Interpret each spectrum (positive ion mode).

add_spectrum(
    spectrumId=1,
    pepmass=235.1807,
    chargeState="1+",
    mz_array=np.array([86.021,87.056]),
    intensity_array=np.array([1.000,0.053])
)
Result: Tentative composition C14H23N2O+. Some main peaks are unassigned, so the spectrum may be mixed. RT 47.7 min. Collision energy 35.

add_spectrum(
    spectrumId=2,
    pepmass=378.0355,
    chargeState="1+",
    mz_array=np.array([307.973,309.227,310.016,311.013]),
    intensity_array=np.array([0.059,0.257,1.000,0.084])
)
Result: Reads as inorganic or metal-containing ion. This scan alone may not settle the call. Confidence 0.78. RT 47.6 min. Collision energy 35.

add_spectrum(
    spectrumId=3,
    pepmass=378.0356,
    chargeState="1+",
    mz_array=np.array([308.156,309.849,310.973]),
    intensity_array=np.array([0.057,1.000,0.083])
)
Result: Reads as inorganic or metal-containing ion. This scan alone may not settle the call. Confidence 0.78. RT 47.4 min. Collision energy 35.

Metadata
Listed for the study as a whole: Jatropha curcas, blank sample
Acquired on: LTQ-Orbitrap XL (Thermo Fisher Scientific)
This injection: dev stage: stage 3; tissue: fruit; isolate: KDRI2022_SE15_JC0003; organism: Jatropha curcas
Data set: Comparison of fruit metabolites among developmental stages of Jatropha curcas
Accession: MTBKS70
